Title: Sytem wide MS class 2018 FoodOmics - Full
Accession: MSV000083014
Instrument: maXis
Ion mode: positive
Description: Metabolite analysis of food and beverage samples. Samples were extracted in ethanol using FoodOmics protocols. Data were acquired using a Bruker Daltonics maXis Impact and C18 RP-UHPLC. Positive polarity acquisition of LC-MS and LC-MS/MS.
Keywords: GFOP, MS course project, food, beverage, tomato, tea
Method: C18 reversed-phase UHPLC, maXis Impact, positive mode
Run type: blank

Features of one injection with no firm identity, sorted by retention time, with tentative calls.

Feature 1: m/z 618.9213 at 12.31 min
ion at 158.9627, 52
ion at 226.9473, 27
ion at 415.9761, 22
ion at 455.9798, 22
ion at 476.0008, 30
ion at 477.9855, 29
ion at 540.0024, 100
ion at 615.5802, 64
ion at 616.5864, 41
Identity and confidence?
Reads as inorganic or metal-containing ion. A better scan would help confirm this. (p = 0.78)

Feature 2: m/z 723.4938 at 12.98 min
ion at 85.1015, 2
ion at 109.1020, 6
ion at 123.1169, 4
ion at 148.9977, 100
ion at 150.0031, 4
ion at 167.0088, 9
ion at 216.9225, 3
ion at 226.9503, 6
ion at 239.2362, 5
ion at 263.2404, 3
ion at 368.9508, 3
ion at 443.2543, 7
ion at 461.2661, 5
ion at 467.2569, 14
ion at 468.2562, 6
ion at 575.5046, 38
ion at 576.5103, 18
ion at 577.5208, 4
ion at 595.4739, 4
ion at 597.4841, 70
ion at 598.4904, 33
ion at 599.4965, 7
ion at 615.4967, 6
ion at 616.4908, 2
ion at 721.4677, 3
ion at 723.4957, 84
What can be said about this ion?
[M+Na]+ of C39H73O8P; a weak lead is CCCCCC=CCC=CCCCCCCCC(=O)OCC(COP(=O)(O)OCC)OC(=O)CCCCCCCCCCCCCCC or something close to it. Class: Glycerophospholipids. (p = 0.53).
Peak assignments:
  723.4957 C39H73NaO8P+ (precursor)
  575.5046 C37H67O4+
  239.2362 C16H31O+
  167.0088 C2H9NaO5P+
  148.9977 C2H7NaO4P+
  109.1020 C8H13+
Chance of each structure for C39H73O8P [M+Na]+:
  1-palmitoyl-2-linoleoyl-glycero-3-phosphoethanol, CCCCCC=CCC=CCCCCCCCC(=O)OC(COC(=O)CCCCCCCCCCCCCCC)COP(=O)(O)OCC (0.30)
  CCCCCC=CCC=CCCCCCCCC(=O)OCC(COP(=O)(O)OCC)OC(=O)CCCCCCCCCCCCCCC (0.20)
  CCCCCC=CCC=CCCCCCCCC(=O)OC(COC(=O)C(C)CCCCCCCCCCCCC)COP(=O)(O)OCC (0.04)
  something else (0.46)

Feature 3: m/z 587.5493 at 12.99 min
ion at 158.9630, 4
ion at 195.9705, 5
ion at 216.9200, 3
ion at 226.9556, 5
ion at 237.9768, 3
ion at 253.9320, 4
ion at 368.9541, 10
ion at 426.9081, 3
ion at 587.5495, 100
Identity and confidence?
Ion formula C36H72N2NaO2+; adduct and structure open. This ion alone may not settle the call.
